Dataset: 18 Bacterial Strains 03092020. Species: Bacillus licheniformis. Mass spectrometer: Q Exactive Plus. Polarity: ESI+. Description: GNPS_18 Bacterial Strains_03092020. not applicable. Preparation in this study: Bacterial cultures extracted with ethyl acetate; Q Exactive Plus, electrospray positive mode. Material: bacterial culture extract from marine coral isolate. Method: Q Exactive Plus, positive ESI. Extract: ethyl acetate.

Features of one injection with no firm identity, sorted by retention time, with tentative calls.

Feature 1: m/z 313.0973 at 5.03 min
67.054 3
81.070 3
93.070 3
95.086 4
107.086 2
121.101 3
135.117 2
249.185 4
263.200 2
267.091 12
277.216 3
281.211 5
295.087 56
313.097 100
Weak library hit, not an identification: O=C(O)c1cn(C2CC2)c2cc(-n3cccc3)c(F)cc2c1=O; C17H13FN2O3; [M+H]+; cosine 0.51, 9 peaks. Ranked ion formulas (unconfirmed): C20H13N2O2+ (74% of fragment height). The first would be C20H12N2O2 as [M+H]+. Under C20H13N2O2+: fragment formulas: 295.087 C20H11N2O+, 267.091 C19H11N2+. Losses from the precursor: H2O to 295.087, CH2O2 to 267.091.

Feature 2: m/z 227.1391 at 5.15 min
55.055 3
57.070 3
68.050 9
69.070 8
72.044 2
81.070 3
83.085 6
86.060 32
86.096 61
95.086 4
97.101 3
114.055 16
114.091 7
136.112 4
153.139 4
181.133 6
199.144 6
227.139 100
[M+H]+ of C11H18N2O3; a weak lead is cyclo(L-Leu-L-4-Hyp), CC(C)CC1NC(=O)C2CC(O)CN2C1=O or something close to it.
Ranked candidates for C11H18N2O3 [M+H]+: cyclo(L-Leu-L-4-Hyp), CC(C)CC1NC(=O)C2CC(O)CN2C1=O: 0.11; CC(C)CC1NC(=O)C2C(O)CCN2C1=O: 0.06; CCC(C)C1NC(=O)C2CC(O)CN2C1=O: 0.05; CCC(C)C1NC(=O)C2C(O)CCN2C1=O: 0.05; other: 0.73
Annotated peaks: m/z 55.055 C4H7+; m/z 57.070 C4H9+; m/z 68.050 C4H6N+; m/z 69.070 C5H9+; m/z 72.044 C3H6NO+; m/z 81.070 C6H9+; m/z 83.085 C6H11+; m/z 86.060 C4H8NO+; m/z 86.096 C5H12N+; m/z 95.086 C7H11+; m/z 97.101 C7H13+; m/z 114.055 C5H8NO2+; m/z 114.091 C6H12NO+; m/z 136.112 C9H14N+; m/z 153.139 C9H17N2+; m/z 181.133 C10H17N2O+; m/z 199.144 C10H19N2O2+; m/z 227.139 C11H19N2O3+ (precursor)

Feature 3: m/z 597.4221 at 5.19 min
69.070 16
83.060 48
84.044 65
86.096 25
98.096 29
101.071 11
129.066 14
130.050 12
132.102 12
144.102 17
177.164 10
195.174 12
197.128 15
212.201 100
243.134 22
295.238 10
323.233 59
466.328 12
Best ion formula, uncertain: C31H57N4O7+.
Annotated peaks: m/z 69.070 C5H9+; m/z 83.060 C4H7N2+; m/z 84.044 C4H6NO+; m/z 86.096 C5H12N+; m/z 98.096 C6H12N+; m/z 101.071 C4H9N2O+; m/z 129.066 C5H9N2O2+; m/z 130.050 C5H8NO3+; m/z 132.102 C6H14NO2+; m/z 144.102 C7H14NO2+; m/z 177.164 C13H21+; m/z 195.174 C13H23O+; m/z 197.128 C10H17N2O2+; m/z 212.201 C13H26NO+; m/z 243.134 C11H19N2O4+; m/z 295.238 C17H31N2O2+; m/z 323.233 C18H31N2O3+; m/z 466.328 C25H44N3O5+

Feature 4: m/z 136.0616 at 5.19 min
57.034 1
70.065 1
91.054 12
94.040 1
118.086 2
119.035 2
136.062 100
The ion is C5H6N5+.

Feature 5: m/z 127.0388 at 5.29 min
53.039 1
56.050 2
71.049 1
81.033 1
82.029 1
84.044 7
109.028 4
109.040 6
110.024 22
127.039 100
The ion is C6H7O3+.

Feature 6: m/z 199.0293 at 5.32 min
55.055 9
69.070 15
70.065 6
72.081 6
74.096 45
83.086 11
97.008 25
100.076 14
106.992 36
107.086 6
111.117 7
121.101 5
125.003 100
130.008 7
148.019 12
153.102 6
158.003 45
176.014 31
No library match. Formula: undetermined. Low-mass fragments fit 55.055 C4H7+.

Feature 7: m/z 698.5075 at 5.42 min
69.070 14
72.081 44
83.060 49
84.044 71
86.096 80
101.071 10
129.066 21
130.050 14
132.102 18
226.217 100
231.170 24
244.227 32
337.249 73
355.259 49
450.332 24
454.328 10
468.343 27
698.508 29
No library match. Formula: undetermined. Low-mass fragments fit 132.102 C6H14NO2+, 130.050 C5H8NO3+, 129.066 C5H9N2O2+, 101.071 C4H9N2O+, 86.096 C5H12N+, 84.044 C4H6NO+, 83.060 C4H7N2+, 72.081 C4H10N+, 69.070 C5H9+.

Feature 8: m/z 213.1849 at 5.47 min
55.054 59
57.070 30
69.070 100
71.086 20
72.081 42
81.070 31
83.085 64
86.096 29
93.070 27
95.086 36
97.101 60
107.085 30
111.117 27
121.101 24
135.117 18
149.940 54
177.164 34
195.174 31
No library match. Formula: undetermined. Losses from the precursor: H2O to 195.174, 2 H2O to 177.164. Low-mass fragments fit 111.117 C8H15+, 97.101 C7H13+, 95.086 C7H11+, 83.085 C6H11+, 81.070 C6H9+, 71.086 C5H11+, 69.070 C5H9+, 57.070 C4H9+, 55.054 C4H7+.

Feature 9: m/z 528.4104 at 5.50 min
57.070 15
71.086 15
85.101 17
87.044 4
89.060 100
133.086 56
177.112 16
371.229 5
Likely CCCCCCCCCCOCCOCCOCCOCCOCCOCCOCCOCCO or a close isomer (C26H54O9, [M+NH4]+).
Ranked candidates for C26H54O9 [M+NH4]+: CCCCCCCCCCOCCOCCOCCOCCOCCOCCOCCOCCO: 0.71; other: 0.29
Annotated peaks: m/z 57.070 C4H9+; m/z 71.086 C5H11+; m/z 85.101 C6H13+; m/z 87.044 C4H7O2+; m/z 89.060 C4H9O2+; m/z 133.086 C6H13O3+; m/z 177.112 C8H17O4+; m/z 371.229 C16H35O9+

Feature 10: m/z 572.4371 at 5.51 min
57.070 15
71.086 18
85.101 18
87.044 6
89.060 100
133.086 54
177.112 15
[M+NH4]+ of C28H58O10; a weak lead is CCCCCCCCCCOCCOCCOCCOCCOCCOCCOCCOCCOCCO or something close to it.
Ranked candidates for C28H58O10 [M+NH4]+: CCCCCCCCCCOCCOCCOCCOCCOCCOCCOCCOCCOCCO: 0.54; CC(C)CCCCCCCOCCOCCOCCOCCOCCOCCOCCOCCOCCO: 0.04; other: 0.42
Annotated peaks: m/z 57.070 C4H9+; m/z 71.086 C5H11+; m/z 85.101 C6H13+; m/z 87.044 C4H7O2+; m/z 89.060 C4H9O2+; m/z 133.086 C6H13O3+; m/z 177.112 C8H17O4+

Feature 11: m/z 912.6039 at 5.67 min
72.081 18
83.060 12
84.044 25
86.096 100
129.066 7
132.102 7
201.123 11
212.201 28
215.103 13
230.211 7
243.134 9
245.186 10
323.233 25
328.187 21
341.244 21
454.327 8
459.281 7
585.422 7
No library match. Formula: undetermined. Low-mass fragments fit 132.102 C6H14NO2+, 129.066 C5H9N2O2+, 86.096 C5H12N+, 84.044 C4H6NO+, 83.060 C4H7N2+, 72.081 C4H10N+.

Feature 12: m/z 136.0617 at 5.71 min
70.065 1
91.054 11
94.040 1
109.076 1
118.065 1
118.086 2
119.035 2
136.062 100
The ion is C5H6N5+.

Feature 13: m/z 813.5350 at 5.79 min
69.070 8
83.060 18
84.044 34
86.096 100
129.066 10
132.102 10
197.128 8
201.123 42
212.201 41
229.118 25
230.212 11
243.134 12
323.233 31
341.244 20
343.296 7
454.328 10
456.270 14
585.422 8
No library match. Formula: undetermined. Low-mass fragments fit 132.102 C6H14NO2+, 129.066 C5H9N2O2+, 86.096 C5H12N+, 84.044 C4H6NO+, 83.060 C4H7N2+, 69.070 C5H9+.

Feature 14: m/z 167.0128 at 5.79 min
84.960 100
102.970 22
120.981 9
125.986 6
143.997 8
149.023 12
Likely inorganic or metal-containing ion. This scan alone may not settle the call.

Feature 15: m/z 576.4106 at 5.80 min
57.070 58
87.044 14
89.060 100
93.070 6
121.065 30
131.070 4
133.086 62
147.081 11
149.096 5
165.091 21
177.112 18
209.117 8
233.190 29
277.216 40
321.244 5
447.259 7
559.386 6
Tentatively Anapoe-X-114, CC(C)(C)CC(C)(C)c1ccc(OCCOCCOCCOCCOCCOCCOCCOCCO)cc1 (C30H54O9, [M+NH4]+).
Ranked candidates for C30H54O9 [M+NH4]+: Anapoe-X-114, CC(C)(C)CC(C)(C)c1ccc(OCCOCCOCCOCCOCCOCCOCCOCCO)cc1: 0.54; CCCCCCCCc1ccc(OCCOCCOCCOCCOCCOCCOCCOCCO)cc1: 0.11; other: 0.35
Annotated peaks: m/z 57.070 C4H9+; m/z 87.044 C4H7O2+; m/z 89.060 C4H9O2+; m/z 93.070 C7H9+; m/z 121.065 C8H9O+; m/z 131.070 C6H11O3+; m/z 133.086 C6H13O3+; m/z 147.081 C10H11O+; m/z 149.096 C10H13O+; m/z 165.091 C10H13O2+; m/z 177.112 C8H17O4+; m/z 209.117 C12H17O3+; m/z 233.190 C16H25O+; m/z 277.216 C18H29O2+; m/z 447.259 C22H39O9+; m/z 559.386 C30H55O9+

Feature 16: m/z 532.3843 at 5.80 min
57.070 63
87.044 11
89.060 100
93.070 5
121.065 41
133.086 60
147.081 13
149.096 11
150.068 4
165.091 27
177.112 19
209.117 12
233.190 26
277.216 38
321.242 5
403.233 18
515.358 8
[M+NH4]+ of C28H50O8, probably CC(C)(C)CC(C)(C)c1ccc(OCCOCCOCCOCCOCCOCCOCCO)cc1.
Ranked candidates for C28H50O8 [M+NH4]+: CC(C)(C)CC(C)(C)c1ccc(OCCOCCOCCOCCOCCOCCOCCO)cc1: 0.77; other: 0.23
Annotated peaks: m/z 57.070 C4H9+ (piece *C(C)(C)C); m/z 87.044 C4H7O2+; m/z 93.070 C7H9+; m/z 121.065 C8H9O+; m/z 147.081 C10H11O+; m/z 149.096 C10H13O+; m/z 165.091 C10H13O2+; m/z 209.117 C12H17O3+; m/z 233.190 C16H25O+ (piece *CCOc1ccc(C(C)(C)CC(C)(C)C)cc1); m/z 277.216 C18H29O2+ (piece *CCOCCOc1ccc(C(C)(C)CC(C)(C)C)cc1); m/z 403.233 C20H35O8+ (piece *c1ccc(OCCOCCOCCOCCOCCOCCOCCO)cc1); m/z 515.358 C28H51O8+

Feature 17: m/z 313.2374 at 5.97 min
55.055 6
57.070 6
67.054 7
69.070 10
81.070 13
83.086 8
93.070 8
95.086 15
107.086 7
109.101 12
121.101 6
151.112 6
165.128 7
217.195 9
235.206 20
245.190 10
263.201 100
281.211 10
A weak lead: FA 17:2;O2 methyl ester, C18H32O4, [M+H]+.
Annotated peaks: m/z 55.055 C4H7+; m/z 57.070 C4H9+; m/z 67.054 C5H7+; m/z 69.070 C5H9+; m/z 81.070 C6H9+; m/z 83.086 C6H11+; m/z 93.070 C7H9+; m/z 95.086 C7H11+; m/z 107.086 C8H11+; m/z 109.101 C8H13+; m/z 121.101 C9H13+; m/z 151.112 C10H15O+; m/z 165.128 C11H17O+; m/z 217.195 C16H25+; m/z 235.206 C16H27O+; m/z 245.190 C17H25O+; m/z 263.201 C17H27O2+; m/z 281.211 C17H29O3+

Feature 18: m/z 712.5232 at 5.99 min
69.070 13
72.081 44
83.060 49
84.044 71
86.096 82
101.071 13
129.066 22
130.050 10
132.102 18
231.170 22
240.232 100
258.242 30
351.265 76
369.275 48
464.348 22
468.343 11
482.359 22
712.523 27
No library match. Ranked ion formulas (unconfirmed): C37H70N5O8+ (100% of fragment height). Low-mass fragments fit 132.102 C6H14NO2+, 130.050 C5H8NO3+, 129.066 C5H9N2O2+, 101.071 C4H9N2O+, 86.096 C5H12N+, 84.044 C4H6NO+, 83.060 C4H7N2+, 72.081 C4H10N+, 69.070 C5H9+.

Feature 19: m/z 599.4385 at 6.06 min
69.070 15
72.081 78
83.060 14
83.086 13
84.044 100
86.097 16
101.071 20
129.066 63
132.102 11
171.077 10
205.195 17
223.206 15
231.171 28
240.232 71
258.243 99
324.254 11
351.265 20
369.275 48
Best ion formula, uncertain: C31H59N4O7+.
Annotated peaks: m/z 69.070 C5H9+; m/z 72.081 C4H10N+; m/z 83.060 C4H7N2+; m/z 83.086 C6H11+; m/z 84.044 C4H6NO+; m/z 86.097 C5H12N+; m/z 101.071 C4H9N2O+; m/z 129.066 C5H9N2O2+; m/z 132.102 C6H14NO2+; m/z 171.077 C7H11N2O3+; m/z 205.195 C15H25+; m/z 223.206 C15H27O+; m/z 231.171 C11H23N2O3+; m/z 240.232 C15H30NO+; m/z 258.243 C15H32NO2+; m/z 324.254 C19H34NO3+; m/z 351.265 C20H35N2O3+; m/z 369.275 C20H37N2O4+

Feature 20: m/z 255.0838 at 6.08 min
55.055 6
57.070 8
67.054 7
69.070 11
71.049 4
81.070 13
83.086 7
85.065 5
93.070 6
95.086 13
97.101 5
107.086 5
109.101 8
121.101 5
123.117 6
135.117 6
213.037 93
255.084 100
Best ion formula, uncertain: C10H16NaO6+. This spectrum alone may not be enough to confirm it.
Annotated peaks: m/z 55.055 C4H7+; m/z 57.070 C4H9+; m/z 67.054 C5H7+; m/z 69.070 C5H9+; m/z 71.049 C4H7O+; m/z 81.070 C6H9+; m/z 83.086 C6H11+; m/z 85.065 C5H9O+; m/z 93.070 C7H9+; m/z 95.086 C7H11+; m/z 97.101 C7H13+; m/z 107.086 C8H11+; m/z 109.101 C8H13+; m/z 213.037 C7H10NaO6+; m/z 255.084 C10H16NaO6+ (precursor)

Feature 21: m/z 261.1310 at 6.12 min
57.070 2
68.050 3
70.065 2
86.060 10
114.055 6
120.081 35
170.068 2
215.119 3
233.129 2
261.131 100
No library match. Formula: undetermined. Low-mass fragments fit 120.081 C8H10N+, 114.055 C5H8NO2+, 86.060 C4H8NO+, 70.065 C4H8N+, 68.050 C4H6N+.

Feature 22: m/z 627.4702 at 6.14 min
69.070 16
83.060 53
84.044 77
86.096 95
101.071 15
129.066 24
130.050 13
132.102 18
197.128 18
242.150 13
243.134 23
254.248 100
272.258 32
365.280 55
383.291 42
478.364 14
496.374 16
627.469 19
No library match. Formula: undetermined. Low-mass fragments fit 132.102 C6H14NO2+, 130.050 C5H8NO3+, 129.066 C5H9N2O2+, 101.071 C4H9N2O+, 86.096 C5H12N+, 84.044 C4H6NO+, 83.060 C4H7N2+, 69.070 C5H9+.

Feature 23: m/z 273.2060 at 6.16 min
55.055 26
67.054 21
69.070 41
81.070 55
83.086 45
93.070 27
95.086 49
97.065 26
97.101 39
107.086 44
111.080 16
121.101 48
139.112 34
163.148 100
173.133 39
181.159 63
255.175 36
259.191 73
Likely formula C15H28O4 ([M+H]+, ion C15H29O4+).
Ranked candidates for C15H28O4 [M+H]+: Dimethyl brassylate, COC(=O)CCCCCCCCCCCC(=O)OC: 0.15; other: 0.85
Annotated peaks: m/z 55.055 C4H7+; m/z 67.054 C5H7+; m/z 69.070 C5H9+; m/z 81.070 C6H9+; m/z 83.086 C6H11+; m/z 93.070 C7H9+; m/z 95.086 C7H11+; m/z 97.065 C6H9O+; m/z 97.101 C7H13+; m/z 107.086 C8H11+; m/z 111.080 C7H11O+; m/z 121.101 C9H13+; m/z 139.112 C9H15O+; m/z 163.148 C12H19+; m/z 173.133 C13H17+; m/z 181.159 C12H21O+; m/z 259.191 C14H27O4+

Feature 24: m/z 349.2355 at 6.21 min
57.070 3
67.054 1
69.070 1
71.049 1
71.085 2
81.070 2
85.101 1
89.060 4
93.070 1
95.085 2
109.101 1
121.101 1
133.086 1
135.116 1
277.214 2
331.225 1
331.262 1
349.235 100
Best ion formula, uncertain: C19H34NaO4+. Another ion of the same compound would help confirm this.
Annotated peaks: m/z 57.070 C4H9+; m/z 67.054 C5H7+; m/z 69.070 C5H9+; m/z 71.049 C4H7O+; m/z 71.085 C5H11+; m/z 81.070 C6H9+; m/z 85.101 C6H13+; m/z 93.070 C7H9+; m/z 95.085 C7H11+; m/z 109.101 C8H13+; m/z 121.101 C9H13+; m/z 135.116 C10H15+; m/z 277.214 C16H30NaO2+; m/z 331.225 C19H32NaO3+; m/z 349.235 C19H34NaO4+ (precursor)

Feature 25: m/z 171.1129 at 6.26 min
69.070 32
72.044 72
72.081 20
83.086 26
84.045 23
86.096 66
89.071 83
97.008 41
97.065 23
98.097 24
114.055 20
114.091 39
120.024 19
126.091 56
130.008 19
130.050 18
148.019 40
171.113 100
Likely formula C8H14N2O2 ([M+H]+, ion C8H15N2O2+).
Annotated peaks: m/z 69.070 C5H9+; m/z 72.044 C3H6NO+; m/z 72.081 C4H10N+; m/z 83.086 C6H11+; m/z 84.045 C4H6NO+; m/z 86.096 C5H12N+; m/z 89.071 C3H9N2O+; m/z 97.065 C6H9O+; m/z 98.097 C6H12N+; m/z 114.055 C5H8NO2+; m/z 114.091 C6H12NO+; m/z 126.091 C7H12NO+; m/z 171.113 C8H15N2O2+ (precursor)
